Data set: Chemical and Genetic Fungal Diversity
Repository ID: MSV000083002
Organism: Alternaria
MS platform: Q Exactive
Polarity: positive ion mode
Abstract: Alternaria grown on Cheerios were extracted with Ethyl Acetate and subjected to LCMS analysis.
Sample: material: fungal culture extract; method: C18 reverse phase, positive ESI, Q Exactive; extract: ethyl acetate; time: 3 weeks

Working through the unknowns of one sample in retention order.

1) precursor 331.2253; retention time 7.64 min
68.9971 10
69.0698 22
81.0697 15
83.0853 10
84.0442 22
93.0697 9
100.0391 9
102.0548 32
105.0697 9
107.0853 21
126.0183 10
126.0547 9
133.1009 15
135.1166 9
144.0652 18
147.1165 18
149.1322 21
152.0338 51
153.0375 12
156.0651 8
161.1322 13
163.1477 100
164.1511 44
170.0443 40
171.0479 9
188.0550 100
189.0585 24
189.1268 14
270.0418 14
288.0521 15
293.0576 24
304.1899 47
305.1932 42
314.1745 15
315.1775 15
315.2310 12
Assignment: Likely formula C21H30O3 ([M+H]+, ion C21H31O3+). Much of the strong signal is not assigned to this ion.

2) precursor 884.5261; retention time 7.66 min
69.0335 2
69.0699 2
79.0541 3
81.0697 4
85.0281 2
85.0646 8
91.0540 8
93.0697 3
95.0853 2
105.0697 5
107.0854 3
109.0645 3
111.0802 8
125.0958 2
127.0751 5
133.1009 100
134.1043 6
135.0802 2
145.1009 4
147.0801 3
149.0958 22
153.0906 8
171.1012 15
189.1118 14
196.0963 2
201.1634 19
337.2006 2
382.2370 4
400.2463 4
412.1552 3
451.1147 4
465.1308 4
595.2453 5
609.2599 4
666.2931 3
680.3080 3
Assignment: Likely formula C24H35NO6 ([2M+NH4]+, ion C48H74N3O12+). Another ion of the same compound would help confirm this.
Peaks:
- 85.0646: C5H9O+
- 91.0540: C7H7+
- 105.0697: C8H9+
- 111.0802: C7H11O+
- 127.0751: C7H11O2+
- 133.1009: C10H13+
- 145.1009: C11H13+
- 149.0958: C10H13O+
- 153.0906: C9H13O2+
- 171.1012: C9H15O3+
- 189.1118: C9H17O4+
- 201.1634: C15H21+
- 400.2463: C24H34NO4+

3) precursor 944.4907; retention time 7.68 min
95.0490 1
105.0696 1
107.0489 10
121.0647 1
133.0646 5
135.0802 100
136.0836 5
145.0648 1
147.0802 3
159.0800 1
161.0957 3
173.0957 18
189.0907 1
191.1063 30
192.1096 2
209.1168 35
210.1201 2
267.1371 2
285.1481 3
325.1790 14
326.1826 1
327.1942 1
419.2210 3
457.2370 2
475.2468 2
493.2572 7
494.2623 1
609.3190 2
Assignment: Likely formula C57H66O11 ([M+NH4]+, ion C57H70NO11+).
Possible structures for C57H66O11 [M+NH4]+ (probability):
- 16% CC(C)(c1ccc(OCC(O)CO)cc1)c1ccc(OCC(O)COc2ccc(C(C)(C)c3ccc(OCC(O)COc4ccc(C(C)(C)c5ccc(OCC6CO6)cc5)cc4)cc3)cc2)cc1 (in silico)
- 84% other
Peaks:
- 107.0489: C7H7O+
- 133.0646: C9H9O+
- 135.0802: C9H11O+
- 173.0957: C12H13O+
- 191.1063: C12H15O2+
- 209.1168: C12H17O3+
- 325.1790: C21H25O3+
- 493.2572: C30H37O6+

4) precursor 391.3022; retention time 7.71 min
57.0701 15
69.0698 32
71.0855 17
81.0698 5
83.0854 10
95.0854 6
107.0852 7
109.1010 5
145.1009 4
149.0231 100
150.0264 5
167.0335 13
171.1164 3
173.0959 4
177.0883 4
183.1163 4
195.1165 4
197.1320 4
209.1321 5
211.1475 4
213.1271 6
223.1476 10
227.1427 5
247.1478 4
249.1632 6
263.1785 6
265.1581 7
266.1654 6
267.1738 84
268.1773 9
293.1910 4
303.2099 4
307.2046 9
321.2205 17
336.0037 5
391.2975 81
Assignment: Fragments with one fitting formula: 107.0852 C8H11+, 95.0854 C7H11+, 83.0854 C6H11+, 81.0698 C6H9+, 71.0855 C5H11+, 69.0698 C5H9+, 57.0701 C4H9+.

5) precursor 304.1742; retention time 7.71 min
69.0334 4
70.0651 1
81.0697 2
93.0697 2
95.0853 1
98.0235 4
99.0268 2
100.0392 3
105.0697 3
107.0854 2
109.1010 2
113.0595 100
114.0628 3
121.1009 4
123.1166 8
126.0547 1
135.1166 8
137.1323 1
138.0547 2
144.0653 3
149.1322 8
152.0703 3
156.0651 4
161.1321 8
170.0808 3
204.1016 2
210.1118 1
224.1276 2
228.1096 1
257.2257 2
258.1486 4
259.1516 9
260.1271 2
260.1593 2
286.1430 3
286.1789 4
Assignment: Tentative composition C14H26NO6+.
Peaks:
- 98.0235: C4H4NO2+
- 113.0595: C6H9O2+
- 123.1166: C9H15+
- 135.1166: C10H15+
- 149.1322: C11H17+
- 161.1321: C12H17+

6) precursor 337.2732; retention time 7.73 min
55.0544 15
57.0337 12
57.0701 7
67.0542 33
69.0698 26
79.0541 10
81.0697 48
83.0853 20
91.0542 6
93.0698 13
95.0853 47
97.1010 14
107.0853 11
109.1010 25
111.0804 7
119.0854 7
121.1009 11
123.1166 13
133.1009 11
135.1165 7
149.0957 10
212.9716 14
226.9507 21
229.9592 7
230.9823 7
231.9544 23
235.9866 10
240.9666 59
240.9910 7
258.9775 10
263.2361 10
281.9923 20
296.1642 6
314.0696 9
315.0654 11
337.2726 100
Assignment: The ion is C21H37O3+.
Peaks:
- 55.0544: C4H7+
- 57.0337: C3H5O+
- 57.0701: C4H9+
- 67.0542: C5H7+
- 69.0698: C5H9+
- 79.0541: C6H7+
- 81.0697: C6H9+
- 83.0853: C6H11+
- 91.0542: C7H7+
- 93.0698: C7H9+
- 95.0853: C7H11+
- 97.1010: C7H13+
- 107.0853: C8H11+
- 109.1010: C8H13+
- 111.0804: C7H11O+
- 119.0854: C9H11+
- 121.1009: C9H13+
- 123.1166: C9H15+
- 133.1009: C10H13+
- 135.1165: C10H15+
- 149.0957: C10H13O+
- 263.2361: C18H31O+ loss of C3H6O2
- 337.2726: C21H37O3+ precursor

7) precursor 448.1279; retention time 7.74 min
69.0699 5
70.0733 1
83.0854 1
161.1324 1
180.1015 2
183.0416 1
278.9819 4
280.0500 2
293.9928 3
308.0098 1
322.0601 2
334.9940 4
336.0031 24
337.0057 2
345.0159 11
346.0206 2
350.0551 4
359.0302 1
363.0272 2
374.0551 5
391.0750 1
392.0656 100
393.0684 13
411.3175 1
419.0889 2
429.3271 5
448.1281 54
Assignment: Likely metal adduct ion.

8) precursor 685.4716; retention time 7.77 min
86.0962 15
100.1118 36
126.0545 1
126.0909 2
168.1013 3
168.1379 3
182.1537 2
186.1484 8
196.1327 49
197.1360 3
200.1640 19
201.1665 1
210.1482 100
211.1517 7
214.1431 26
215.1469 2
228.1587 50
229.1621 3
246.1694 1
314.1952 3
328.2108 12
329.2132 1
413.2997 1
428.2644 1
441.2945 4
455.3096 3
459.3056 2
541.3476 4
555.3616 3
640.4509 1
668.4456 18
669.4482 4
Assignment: Likely formula C35H61N3O9 ([M+NH4]+, ion C35H65N4O9+).
Possible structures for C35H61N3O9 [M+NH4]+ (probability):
- 10% Enniatin A1, CCC(C)C1C(=O)OC(C(C)C)C(=O)N(C)C(C(C)CC)C(=O)OC(C(C)C)C(=O)N(C)C(C(C)C)C(=O)OC(C(C)C)C(=O)N1C
- 3% CCC(C)C1C(=O)OC(C(C)C)C(=O)N(C)C(CC(C)C)C(=O)OC(C(C)C)C(=O)N(C)C(C(C)C)C(=O)OC(C(C)C)C(=O)N1C
- 87% other
Peaks:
- 86.0962: C5H12N+
- 100.1118: C6H14N+
- 186.1484: C10H20NO2+
- 196.1327: C11H18NO2+
- 200.1640: C11H22NO2+
- 210.1482: C12H20NO2+
- 214.1431: C11H20NO3+
- 228.1587: C12H22NO3+
- 328.2108: C17H30NO5+
- 668.4456: C35H62N3O9+ loss of NH3

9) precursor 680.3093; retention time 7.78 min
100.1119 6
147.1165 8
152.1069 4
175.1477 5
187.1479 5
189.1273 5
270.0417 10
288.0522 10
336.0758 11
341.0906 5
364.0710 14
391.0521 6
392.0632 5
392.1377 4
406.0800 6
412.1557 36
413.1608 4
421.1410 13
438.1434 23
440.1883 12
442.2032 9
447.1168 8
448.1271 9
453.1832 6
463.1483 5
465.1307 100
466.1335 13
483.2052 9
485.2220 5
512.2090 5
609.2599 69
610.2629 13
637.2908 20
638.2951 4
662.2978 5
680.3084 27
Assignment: Fragments with one fitting formula: 147.1165 C11H15+, 100.1119 C6H14N+.

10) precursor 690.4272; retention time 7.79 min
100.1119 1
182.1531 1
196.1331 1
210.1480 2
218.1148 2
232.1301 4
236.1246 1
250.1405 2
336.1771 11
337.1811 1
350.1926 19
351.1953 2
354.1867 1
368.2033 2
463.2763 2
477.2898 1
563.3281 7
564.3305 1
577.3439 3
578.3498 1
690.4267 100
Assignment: Likely formula C35H61N3O9 ([M+Na]+, ion C35H61N3NaO9+). Class: Peptidomimetics.
Possible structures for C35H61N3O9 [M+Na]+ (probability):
- 33% Enniatin A1, CCC(C)C1C(=O)OC(C(C)C)C(=O)N(C)C(C(C)CC)C(=O)OC(C(C)C)C(=O)N(C)C(C(C)C)C(=O)OC(C(C)C)C(=O)N1C
- 8% CCC(C)C1OC(=O)C(C(C)C)N(C)C(=O)C(C(C)C)OC(=O)C(CC(C)C)N(C)C(=O)C(C(C)C)OC(=O)C(C(C)C)N(C)C1=O
- 6% CCC(C)C1C(=O)OC(C(C)C)C(=O)N(C)C(CC(C)C)C(=O)OC(C(C)C)C(=O)N(C)C(C(C)C)C(=O)OC(C(C)C)C(=O)N1C
- 5% Enniatin E, CCC(C)C1C(=O)OC(C(C)C)C(=O)N(C)C(C(C)C)C(=O)OC(C(C)C)C(=O)N(C)C(CC(C)C)C(=O)OC(C(C)C)C(=O)N1C
- 48% other
Peaks:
- 100.1119: C6H14N+
- 196.1331: C11H18NO2+
- 210.1480: C12H20NO2+
- 218.1148: C11H17NNaO2+
- 232.1301: C12H19NNaO2+
- 236.1246: C11H19NNaO3+
- 250.1405: C12H21NNaO3+
- 336.1771: C16H27NNaO5+
- 368.2033: C17H31NNaO6+
- 463.2763: C23H40N2NaO6+
- 563.3281: C28H48N2NaO8+
- 577.3439: C29H50N2NaO8+
- 690.4267: C35H61N3NaO9+ precursor

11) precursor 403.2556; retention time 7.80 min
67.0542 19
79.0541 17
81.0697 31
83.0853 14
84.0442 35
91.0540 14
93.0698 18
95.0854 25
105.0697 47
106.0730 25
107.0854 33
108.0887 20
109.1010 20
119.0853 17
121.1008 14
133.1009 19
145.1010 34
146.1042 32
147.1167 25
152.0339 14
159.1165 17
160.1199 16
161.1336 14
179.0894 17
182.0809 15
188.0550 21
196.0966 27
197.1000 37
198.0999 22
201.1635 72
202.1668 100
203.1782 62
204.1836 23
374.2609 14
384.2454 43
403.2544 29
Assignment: Fragments with one fitting formula: 159.1165 C12H15+, 147.1167 C11H15+, 145.1010 C11H13+, 133.1009 C10H13+, 121.1008 C9H13+, 119.0853 C9H11+, 109.1010 C8H13+, 107.0854 C8H11+, 105.0697 C8H9+, 95.0854 C7H11+, 93.0698 C7H9+, 91.0540 C7H7+, 84.0442 C4H6NO+, 83.0853 C6H11+, 81.0697 C6H9+, 79.0541 C6H7+, 67.0542 C5H7+.

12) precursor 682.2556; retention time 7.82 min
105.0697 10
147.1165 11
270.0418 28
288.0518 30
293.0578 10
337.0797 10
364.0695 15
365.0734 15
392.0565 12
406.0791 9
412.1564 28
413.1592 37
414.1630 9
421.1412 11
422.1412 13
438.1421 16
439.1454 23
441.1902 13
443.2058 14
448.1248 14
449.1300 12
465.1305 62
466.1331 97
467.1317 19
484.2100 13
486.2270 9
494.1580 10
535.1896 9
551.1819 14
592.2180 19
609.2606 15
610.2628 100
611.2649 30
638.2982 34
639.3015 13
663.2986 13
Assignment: Fragments with one fitting formula: 147.1165 C11H15+, 105.0697 C8H9+.

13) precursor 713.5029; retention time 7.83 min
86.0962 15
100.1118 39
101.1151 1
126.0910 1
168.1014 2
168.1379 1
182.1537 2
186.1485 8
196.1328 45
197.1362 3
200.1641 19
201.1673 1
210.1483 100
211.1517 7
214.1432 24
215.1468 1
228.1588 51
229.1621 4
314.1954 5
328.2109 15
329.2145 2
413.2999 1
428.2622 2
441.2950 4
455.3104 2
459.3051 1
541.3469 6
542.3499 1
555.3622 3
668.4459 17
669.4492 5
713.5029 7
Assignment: Losses from the precursor: C2H7N to 668.4459. Fragments with one fitting formula: 100.1118 C6H14N+, 86.0962 C5H12N+. Formula candidates: C37H69N4O9+ (score 0.20, explains 88%).

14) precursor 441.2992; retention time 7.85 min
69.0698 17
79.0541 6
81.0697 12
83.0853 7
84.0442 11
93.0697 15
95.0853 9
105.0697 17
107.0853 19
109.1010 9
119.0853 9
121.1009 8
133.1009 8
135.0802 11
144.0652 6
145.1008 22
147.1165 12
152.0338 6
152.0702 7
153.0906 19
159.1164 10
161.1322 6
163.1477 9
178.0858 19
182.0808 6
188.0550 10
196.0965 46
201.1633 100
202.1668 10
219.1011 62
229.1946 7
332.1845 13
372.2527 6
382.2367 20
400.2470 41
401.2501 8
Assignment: The ion is C28H41O4+. This scan alone may not settle the call.
Peaks:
- 69.0698: C5H9+
- 79.0541: C6H7+
- 81.0697: C6H9+
- 83.0853: C6H11+
- 93.0697: C7H9+
- 95.0853: C7H11+
- 105.0697: C8H9+
- 107.0853: C8H11+
- 109.1010: C8H13+
- 119.0853: C9H11+
- 121.1009: C9H13+
- 133.1009: C10H13+
- 135.0802: C9H11O+
- 145.1008: C11H13+
- 147.1165: C11H15+
- 153.0906: C9H13O2+
- 159.1164: C12H15+
- 161.1322: C12H17+
- 163.1477: C12H19+
- 201.1633: C15H21+
- 219.1011: C13H15O3+
- 229.1946: C17H25+

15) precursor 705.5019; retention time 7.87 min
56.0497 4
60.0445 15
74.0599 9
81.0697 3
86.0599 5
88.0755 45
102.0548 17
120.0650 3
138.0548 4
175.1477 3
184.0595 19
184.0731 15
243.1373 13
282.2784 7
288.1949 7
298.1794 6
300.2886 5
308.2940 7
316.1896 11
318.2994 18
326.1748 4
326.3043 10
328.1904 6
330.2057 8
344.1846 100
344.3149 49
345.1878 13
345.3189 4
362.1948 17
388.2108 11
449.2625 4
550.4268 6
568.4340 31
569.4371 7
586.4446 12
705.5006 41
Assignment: Fragments with one fitting formula: 102.0548 C4H8NO2+, 88.0755 C4H10NO+, 74.0599 C3H8NO+, 60.0445 C2H6NO+. Formula candidates: C40H69N2O8+ (score 0.28, explains 96%).

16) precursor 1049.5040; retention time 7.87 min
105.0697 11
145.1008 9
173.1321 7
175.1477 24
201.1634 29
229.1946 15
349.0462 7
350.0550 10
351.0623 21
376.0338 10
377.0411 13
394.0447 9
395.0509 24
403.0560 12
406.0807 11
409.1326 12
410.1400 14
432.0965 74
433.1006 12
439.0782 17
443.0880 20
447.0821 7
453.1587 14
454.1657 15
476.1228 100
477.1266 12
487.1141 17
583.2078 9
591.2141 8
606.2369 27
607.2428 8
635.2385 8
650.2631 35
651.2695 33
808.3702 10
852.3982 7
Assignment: Fragments with one fitting formula: 173.1321 C13H17+, 145.1008 C11H13+, 105.0697 C8H9+.
